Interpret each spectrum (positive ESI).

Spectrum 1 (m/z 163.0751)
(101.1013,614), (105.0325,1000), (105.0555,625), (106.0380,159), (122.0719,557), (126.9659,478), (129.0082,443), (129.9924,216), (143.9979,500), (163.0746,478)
C10H11O2+; most likely C10H10O2 as [M+H]+. No structure assigned. Retention time: 418 s.

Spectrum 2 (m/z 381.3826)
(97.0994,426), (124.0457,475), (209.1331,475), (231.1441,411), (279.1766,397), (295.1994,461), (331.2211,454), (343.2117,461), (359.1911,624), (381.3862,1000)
No formula scored well. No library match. Retention time: 421 s.

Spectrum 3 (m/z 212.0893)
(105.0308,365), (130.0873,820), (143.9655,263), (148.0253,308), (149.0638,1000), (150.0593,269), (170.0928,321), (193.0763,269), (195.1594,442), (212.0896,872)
Tentative composition C8H15NNaO4+. Another ion of the same compound would help confirm this. Retention time: 422 s.

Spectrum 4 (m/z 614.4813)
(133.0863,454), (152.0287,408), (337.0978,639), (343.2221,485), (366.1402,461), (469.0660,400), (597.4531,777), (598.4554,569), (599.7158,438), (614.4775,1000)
Losses from the precursor: NH3 to 597.4531. No formula scored well. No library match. Retention time: 424 s.

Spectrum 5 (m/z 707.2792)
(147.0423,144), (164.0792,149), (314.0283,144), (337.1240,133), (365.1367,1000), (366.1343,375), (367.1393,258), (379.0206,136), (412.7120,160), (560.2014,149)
Tentative composition C40H44NaO10+. Another ion of the same compound would help confirm this. Retention time: 424 s.

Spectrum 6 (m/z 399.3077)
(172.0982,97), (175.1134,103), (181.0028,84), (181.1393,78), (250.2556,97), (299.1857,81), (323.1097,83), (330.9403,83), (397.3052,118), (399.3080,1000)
Tentative composition C21H44NaO5+. Another ion of the same compound would help confirm this. Retention time: 428 s.

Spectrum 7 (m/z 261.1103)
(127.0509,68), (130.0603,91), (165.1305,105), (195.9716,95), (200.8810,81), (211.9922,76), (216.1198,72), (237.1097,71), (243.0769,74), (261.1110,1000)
Tentative composition C13H18NaO4+. Another ion of the same compound would help confirm this. Retention time: 432 s.

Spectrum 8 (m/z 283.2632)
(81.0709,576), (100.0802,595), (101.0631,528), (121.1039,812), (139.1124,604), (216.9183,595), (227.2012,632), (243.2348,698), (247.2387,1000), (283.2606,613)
Tentative composition C18H35O2+. Retention time: 439 s.

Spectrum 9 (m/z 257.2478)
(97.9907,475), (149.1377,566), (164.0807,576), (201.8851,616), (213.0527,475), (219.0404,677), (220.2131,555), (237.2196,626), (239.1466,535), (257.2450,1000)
Tentative composition C16H33O2+. A better scan would help confirm this. Retention time: 441 s.

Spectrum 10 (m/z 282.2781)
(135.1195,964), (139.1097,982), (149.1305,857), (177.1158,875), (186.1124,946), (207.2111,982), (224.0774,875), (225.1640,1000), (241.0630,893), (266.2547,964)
Tentative composition C18H36NO+. A better scan would help confirm this. Much of the strong signal is not assigned to this ion. Retention time: 442 s.

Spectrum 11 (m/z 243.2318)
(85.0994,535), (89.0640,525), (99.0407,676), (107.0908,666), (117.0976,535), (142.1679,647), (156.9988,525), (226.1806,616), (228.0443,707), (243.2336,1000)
Tentative composition C15H31O2+. A better scan would help confirm this. Much of the strong signal is not assigned to this ion. Retention time: 446 s.

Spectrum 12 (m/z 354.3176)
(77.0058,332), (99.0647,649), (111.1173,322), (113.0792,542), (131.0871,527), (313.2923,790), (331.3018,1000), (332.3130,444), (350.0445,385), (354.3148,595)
Fragments with one fitting formula: 111.1173 C8H15+. No formula scored well. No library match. Retention time: 449 s.

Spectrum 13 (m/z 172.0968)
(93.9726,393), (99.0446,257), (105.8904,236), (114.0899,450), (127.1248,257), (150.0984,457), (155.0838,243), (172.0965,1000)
Tentative composition C8H14NO3+. A better scan would help confirm this. Retention time: 449 s.

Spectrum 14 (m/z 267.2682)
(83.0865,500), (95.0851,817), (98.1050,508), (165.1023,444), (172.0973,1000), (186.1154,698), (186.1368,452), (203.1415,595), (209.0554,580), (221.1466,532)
Tentative composition C18H35O+. A better scan would help confirm this. Much of the strong signal is not assigned to this ion. Retention time: 451 s.

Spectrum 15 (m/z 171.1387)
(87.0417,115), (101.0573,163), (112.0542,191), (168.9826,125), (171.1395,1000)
Tentative composition C10H19O2+. Retention time: 452 s.

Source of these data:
Source: Homo sapiens
MS platform: maXis (Bruker Daltonics maXis series)
Preparation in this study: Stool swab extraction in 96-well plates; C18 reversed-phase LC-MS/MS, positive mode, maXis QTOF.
Material: human stool
Title: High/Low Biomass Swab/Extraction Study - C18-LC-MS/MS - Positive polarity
